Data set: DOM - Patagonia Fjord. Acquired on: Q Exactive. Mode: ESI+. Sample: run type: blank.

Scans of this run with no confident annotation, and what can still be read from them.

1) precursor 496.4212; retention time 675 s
85.101:100[C6H13+] 89.060:86 133.086:36 283.175:36[C12H27O7+] 257.248:29[C16H33O2+] 117.091:28[C6H13O2+] 199.206:18[C13H27O+] 177.112:15 99.117:10[C7H15+] 147.102:7[C7H15O3+]
Interpretation: Tentatively 3,6,9,12,15,18-Hexaoxadotriacontan-1-ol, CCCCCCCCCCCCCCOCCOCCOCCOCCOCCOCCO or a related isomer (C26H54O7, [M+NH4]+). Likely class: Organooxygen compounds. Confidence 0.54.
Structure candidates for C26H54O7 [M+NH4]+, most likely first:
  3,6,9,12,15,18-Hexaoxadotriacontan-1-ol, CCCCCCCCCCCCCCOCCOCCOCCOCCOCCOCCO, p=54%
  not listed, p=46%

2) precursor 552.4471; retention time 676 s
89.060:100 95.086:39[C7H11+] 257.248:37[C16H33O2+] 85.101:31[C6H13+] 159.102:24[C8H15O3+] 173.117:23[C9H17O3+] 141.091:23[C8H13O2+] 123.080:19[C8H11O+] 485.384:19[C28H53O6+ (loss of CH9NO2)] 125.096:11[C8H13O+]
Interpretation: Tentative composition C29H62NO8+. Confidence 0.58.

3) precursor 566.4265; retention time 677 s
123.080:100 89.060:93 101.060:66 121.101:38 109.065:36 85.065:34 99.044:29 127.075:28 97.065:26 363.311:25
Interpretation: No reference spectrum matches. Tentative formulas, best first: C29H60NO9+ 0.67. If right, neutral C29H56O9, [M+NH4]+. Assuming C29H60NO9+: fragment formulas: 363.311 C20H43O5+, 127.075 C7H11O2+, 123.080 C8H11O+, 121.101 C9H13+, 109.065 C7H9O+, 101.060 C5H9O2+, 99.044 C5H7O2+, 97.065 C6H9O+, 89.060 C4H9O2+, 85.065 C5H9O+.

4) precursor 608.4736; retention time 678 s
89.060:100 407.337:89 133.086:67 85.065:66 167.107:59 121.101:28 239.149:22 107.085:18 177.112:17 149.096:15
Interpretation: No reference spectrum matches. Tentative formulas, best first: C32H66NO9+ 0.70. If right, neutral C32H62O9, [M+NH4]+. Assuming C32H66NO9+: assigned ions: 407.337 C22H47O6+, 239.149 C10H23O6+, 167.107 C10H15O2+, 149.096 C10H13O+, 121.101 C9H13+, 107.085 C8H11+, 85.065 C5H9O+.

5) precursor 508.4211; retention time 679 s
85.101:100[C6H13+] 95.086:80[C7H11+] 301.274:66[C18H37O3+] 89.060:52 173.117:46[C9H17O3+] 159.102:46[C8H15O3+] 141.091:44[C8H13O2+] 283.263:42 158.118:38[C8H16NO2+] 97.101:32[C7H13+]
Interpretation: Tentative composition C27H58NO7+. Confidence 0.54.

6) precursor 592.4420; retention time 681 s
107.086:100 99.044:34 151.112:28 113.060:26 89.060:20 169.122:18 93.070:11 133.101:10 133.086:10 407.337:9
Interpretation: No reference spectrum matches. Tentative formulas, best first: C31H62NO9+ 0.82. Assuming C31H62NO9+: assigned ions: 407.337 C22H47O6+, 169.122 C10H17O2+, 151.112 C10H15O+, 133.101 C10H13+, 113.060 C6H9O2+, 107.086 C8H11+, 99.044 C5H7O2+, 93.070 C7H9+.

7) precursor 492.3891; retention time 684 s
99.044:100[C5H7O2+] 97.065:24[C6H9O+] 157.086:21[C8H13O3+] 115.075:10[C6H11O2+]
Interpretation: Tentative composition C26H54NO7+. Confidence 0.71.

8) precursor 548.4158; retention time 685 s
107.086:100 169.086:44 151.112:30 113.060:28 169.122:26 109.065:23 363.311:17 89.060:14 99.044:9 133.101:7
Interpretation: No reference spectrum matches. Tentative formulas, best first: C29H58NO8+ 0.83. Assuming C29H58NO8+: assigned ions: 363.311 C20H43O5+, 169.122 C10H17O2+, 169.086 C9H13O3+, 151.112 C10H15O+, 133.101 C10H13+, 113.060 C6H9O2+, 109.065 C7H9O+, 107.086 C8H11+, 99.044 C5H7O2+.
